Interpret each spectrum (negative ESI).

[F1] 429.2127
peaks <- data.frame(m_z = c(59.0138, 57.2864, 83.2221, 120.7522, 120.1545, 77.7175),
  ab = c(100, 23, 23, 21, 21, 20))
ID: Ion formula probably C21H33O9-. This scan alone may not settle the call. Some main peaks are unassigned, so the spectrum may be mixed. The spectrum may be mixed. Observed at 2.0 min. Collision energy 30.

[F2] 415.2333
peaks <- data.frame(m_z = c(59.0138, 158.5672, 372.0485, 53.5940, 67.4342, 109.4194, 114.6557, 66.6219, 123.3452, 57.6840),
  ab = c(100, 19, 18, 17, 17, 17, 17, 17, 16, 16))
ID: The ion is C21H35O8-. This scan alone may not settle the call. Some main peaks are unassigned, so the spectrum may be mixed. The spectrum may be mixed. Observed at 2.0 min. Collision energy 30.

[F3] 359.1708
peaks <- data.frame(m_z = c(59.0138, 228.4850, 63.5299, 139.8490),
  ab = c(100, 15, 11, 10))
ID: The ion is C17H27O8-. This scan alone may not settle the call. Estimated probability 0.97. The spectrum may be mixed. Observed at 2.0 min. Collision energy 30.
Assigned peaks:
59.0138 = C2H3O2-

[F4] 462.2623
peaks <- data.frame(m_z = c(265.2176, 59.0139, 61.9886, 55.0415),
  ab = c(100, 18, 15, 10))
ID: Ion formula probably C22H41NO7P-. Estimated probability 0.65. The spectrum may be mixed. Observed at 2.0 min. Collision energy 30.
Assigned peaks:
265.2176 = C17H29O2-
59.0139 = C2H3O2-

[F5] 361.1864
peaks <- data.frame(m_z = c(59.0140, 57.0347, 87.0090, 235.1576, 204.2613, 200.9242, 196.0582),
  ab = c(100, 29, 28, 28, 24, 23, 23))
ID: Ion formula probably C17H29O8-. Estimated probability 0.88. The spectrum may be mixed. Observed at 2.0 min. Collision energy 30.
Assigned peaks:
87.0090 = C3H3O3-
59.0140 = C2H3O2-
57.0347 = C3H5O-

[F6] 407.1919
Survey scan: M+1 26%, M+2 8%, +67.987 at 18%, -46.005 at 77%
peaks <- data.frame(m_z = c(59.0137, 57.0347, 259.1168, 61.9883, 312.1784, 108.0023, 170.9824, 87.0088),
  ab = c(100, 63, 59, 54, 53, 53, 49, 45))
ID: Ion formula probably C18H31O10-. Estimated probability 0.59. Observed at 2.1 min. Collision energy 30.
Assigned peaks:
87.0088 = C3H3O3-
59.0137 = C2H3O2-
57.0347 = C3H5O-

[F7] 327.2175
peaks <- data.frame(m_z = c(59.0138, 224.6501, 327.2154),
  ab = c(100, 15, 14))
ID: The ion is C18H31O5-. This scan alone may not settle the call. Estimated probability 0.95. The spectrum may be mixed. Observed at 2.1 min. Collision energy 30.
Assigned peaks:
327.2154 = precursor
59.0138 = C2H3O2-

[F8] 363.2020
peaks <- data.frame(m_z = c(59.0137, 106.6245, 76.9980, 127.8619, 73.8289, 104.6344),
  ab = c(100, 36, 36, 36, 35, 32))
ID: The ion is C17H31O8-. Some main peaks are unassigned, so the spectrum may be mixed. The spectrum may be mixed. Observed at 2.0 min. Collision energy 30.

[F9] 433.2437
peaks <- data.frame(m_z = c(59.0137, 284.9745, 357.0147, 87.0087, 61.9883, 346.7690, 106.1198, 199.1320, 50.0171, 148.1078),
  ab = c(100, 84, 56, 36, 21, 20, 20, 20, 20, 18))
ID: Ion formula probably C21H37O9-. This scan alone may not settle the call. Some main peaks are unassigned, so the spectrum may be mixed. The spectrum may be mixed. Observed at 2.0 min. Collision energy 30.

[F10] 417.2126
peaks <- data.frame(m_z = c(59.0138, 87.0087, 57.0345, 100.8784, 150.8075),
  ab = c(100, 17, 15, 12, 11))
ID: Ion formula probably C20H33O9-. Estimated probability 0.83. The spectrum may be mixed. Observed at 2.0 min. Collision energy 30.
Assigned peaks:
87.0087 = C3H3O3-
59.0138 = C2H3O2-
57.0345 = C3H5O-

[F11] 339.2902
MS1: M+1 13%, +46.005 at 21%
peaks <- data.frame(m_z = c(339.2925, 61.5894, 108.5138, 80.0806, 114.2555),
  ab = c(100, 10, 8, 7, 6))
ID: Ion formula probably C21H39O3-. This scan alone may not settle the call. Observed at 2.0 min. Collision energy 30.

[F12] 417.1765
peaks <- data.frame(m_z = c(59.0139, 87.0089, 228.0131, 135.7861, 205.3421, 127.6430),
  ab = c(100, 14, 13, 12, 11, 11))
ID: Ion formula probably C19H29O10-. Estimated probability 0.80. The spectrum may be mixed. Observed at 2.1 min. Collision energy 30.
Assigned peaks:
87.0089 = C3H3O3-
59.0139 = C2H3O2-

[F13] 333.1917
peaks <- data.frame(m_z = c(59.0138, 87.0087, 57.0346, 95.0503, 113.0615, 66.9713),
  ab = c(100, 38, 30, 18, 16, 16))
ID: The ion is C16H29O7-. This scan alone may not settle the call. Estimated probability 0.92. The spectrum may be mixed. Observed at 2.0 min. Collision energy 30.
Assigned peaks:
113.0615 = C6H9O2-
95.0503 = C6H7O-
87.0087 = C3H3O3-
59.0138 = C2H3O2-
57.0346 = C3H5O-

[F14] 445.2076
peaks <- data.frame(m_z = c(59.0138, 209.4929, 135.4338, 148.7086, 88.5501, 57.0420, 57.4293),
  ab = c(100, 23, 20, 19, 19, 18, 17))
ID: Ion formula probably C21H33O10-. Another ion of the same compound would help confirm this. Some main peaks are unassigned, so the spectrum may be mixed. The spectrum may be mixed. Observed at 2.0 min. Collision energy 30.

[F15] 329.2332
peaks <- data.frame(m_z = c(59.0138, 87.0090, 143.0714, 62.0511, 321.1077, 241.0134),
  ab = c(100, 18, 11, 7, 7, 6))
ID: Ion formula probably C18H33O5-. Estimated probability 0.57. The spectrum may be mixed. Observed at 2.0 min. Collision energy 30.
Assigned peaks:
143.0714 = C7H11O3-
87.0090 = C3H3O3-
59.0138 = C2H3O2-

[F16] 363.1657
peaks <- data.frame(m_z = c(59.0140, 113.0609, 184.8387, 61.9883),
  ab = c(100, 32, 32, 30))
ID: Ion formula probably C16H27O9-. Estimated probability 0.81. The spectrum may be mixed. Observed at 2.0 min. Collision energy 30.
Assigned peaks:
113.0609 = C6H9O2-
59.0140 = C2H3O2-

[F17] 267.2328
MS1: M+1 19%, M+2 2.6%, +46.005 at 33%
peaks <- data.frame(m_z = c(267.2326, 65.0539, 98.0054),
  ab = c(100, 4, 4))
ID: The ion is C17H31O2-. This scan alone may not settle the call. Observed at 2.0 min. Collision energy 30.

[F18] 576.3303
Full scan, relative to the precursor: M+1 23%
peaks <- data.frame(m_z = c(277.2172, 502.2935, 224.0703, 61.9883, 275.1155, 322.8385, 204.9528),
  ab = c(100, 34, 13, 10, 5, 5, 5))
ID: Ion formula probably C28H51NO9P-. This scan alone may not settle the call. Estimated probability 0.84. Observed at 2.0 min. Collision energy 30.
Assigned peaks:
502.2935 = C25H45NO7P- (C3H6O2 lost)
277.2172 = C18H29O2-
224.0703 = C7H15NO5P-

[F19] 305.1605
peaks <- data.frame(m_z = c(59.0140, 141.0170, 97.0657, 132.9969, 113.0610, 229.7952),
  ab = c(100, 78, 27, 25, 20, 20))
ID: Ion formula probably C14H25O7-. This scan alone may not settle the call. Estimated probability 0.79. The spectrum may be mixed. Observed at 2.0 min. Collision energy 30.
Assigned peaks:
113.0610 = C6H9O2-
97.0657 = C6H9O-
59.0140 = C2H3O2-

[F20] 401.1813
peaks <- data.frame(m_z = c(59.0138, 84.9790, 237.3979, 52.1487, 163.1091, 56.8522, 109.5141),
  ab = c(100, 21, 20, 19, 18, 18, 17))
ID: Ion formula probably C19H29O9-. Some main peaks are unassigned, so the spectrum may be mixed. The spectrum may be mixed. Observed at 2.0 min. Collision energy 30.

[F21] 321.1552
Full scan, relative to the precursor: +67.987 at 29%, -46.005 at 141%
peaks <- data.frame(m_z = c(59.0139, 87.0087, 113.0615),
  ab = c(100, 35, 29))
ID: The ion is C14H25O8-. This scan alone may not settle the call. Estimated probability 0.92. Observed at 2.0 min. Collision energy 30.
Assigned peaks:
113.0615 = C6H9O2-
87.0087 = C3H3O3-
59.0139 = C2H3O2-

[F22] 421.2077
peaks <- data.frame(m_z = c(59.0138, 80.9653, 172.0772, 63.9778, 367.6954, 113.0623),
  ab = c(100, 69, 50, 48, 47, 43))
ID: Ion formula probably C19H33O10-. This scan alone may not settle the call. Some main peaks are unassigned, so the spectrum may be mixed. The spectrum may be mixed. Observed at 2.0 min. Collision energy 30.

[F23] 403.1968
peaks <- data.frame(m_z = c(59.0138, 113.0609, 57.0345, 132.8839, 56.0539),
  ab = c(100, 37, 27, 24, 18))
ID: Ion formula probably C19H31O9-. Estimated probability 0.75. The spectrum may be mixed. Observed at 2.0 min. Collision energy 30.
Assigned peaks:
113.0609 = C6H9O2-
59.0138 = C2H3O2-
57.0345 = C3H5O-

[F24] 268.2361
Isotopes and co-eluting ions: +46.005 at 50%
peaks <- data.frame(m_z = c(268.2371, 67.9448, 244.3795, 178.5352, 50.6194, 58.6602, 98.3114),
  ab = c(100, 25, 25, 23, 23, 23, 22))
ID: Ion formula probably C17H31O2-. The selected precursor is its M+1 isotope peak. Observed at 2.0 min. Collision energy 30.

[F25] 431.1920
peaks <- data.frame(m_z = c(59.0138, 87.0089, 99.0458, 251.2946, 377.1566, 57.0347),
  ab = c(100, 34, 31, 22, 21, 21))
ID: Ion formula probably C20H31O10-. Estimated probability 0.62. The spectrum may be mixed. Observed at 2.0 min. Collision energy 30.
Assigned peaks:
99.0458 = C5H7O2-
87.0089 = C3H3O3-
59.0138 = C2H3O2-
57.0347 = C3H5O-

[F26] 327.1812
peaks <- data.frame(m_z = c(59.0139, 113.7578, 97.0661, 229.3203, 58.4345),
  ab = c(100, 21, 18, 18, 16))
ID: The ion is C17H27O6-. Estimated probability 0.98. The spectrum may be mixed. Observed at 2.0 min. Collision energy 30.
Assigned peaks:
97.0661 = C6H9O-
59.0139 = C2H3O2-

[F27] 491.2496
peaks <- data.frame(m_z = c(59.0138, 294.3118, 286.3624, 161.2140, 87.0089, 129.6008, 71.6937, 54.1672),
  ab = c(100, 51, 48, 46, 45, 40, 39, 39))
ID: The ion is C23H39O11-. Another ion of the same compound would help confirm this. Some main peaks are unassigned, so the spectrum may be mixed. The spectrum may be mixed. Observed at 2.1 min. Collision energy 30.

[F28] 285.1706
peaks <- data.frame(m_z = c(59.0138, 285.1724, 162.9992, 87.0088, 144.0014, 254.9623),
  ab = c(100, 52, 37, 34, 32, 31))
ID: Ion formula probably C15H25O5-. Estimated probability 0.85. The spectrum may be mixed. Observed at 2.0 min. Collision energy 30.
Assigned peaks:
285.1724 = precursor
87.0088 = C3H3O3-
59.0138 = C2H3O2-

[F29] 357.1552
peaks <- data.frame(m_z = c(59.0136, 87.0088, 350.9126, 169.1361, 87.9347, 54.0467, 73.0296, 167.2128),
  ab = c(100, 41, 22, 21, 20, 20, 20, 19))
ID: Ion formula probably C17H25O8-. Estimated probability 0.66. The spectrum may be mixed. Observed at 2.0 min. Collision energy 30.
Assigned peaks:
87.0088 = C3H3O3-
73.0296 = C3H5O2-
59.0136 = C2H3O2-

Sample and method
Organism: Caenorhabditis elegans
Instrument: Thermo Orbitrap ID-X Tribrid
Preparation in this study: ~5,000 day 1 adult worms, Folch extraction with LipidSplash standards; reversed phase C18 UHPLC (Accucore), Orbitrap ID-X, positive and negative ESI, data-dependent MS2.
Sample metadata: genotype: osm-8(dr170) mutant; medium: NGM plates with OP50, 51 mM NaCl; method: negative mode lipidomics, C18; time: day 1 adult; material: whole worms (day 1 adults)
Data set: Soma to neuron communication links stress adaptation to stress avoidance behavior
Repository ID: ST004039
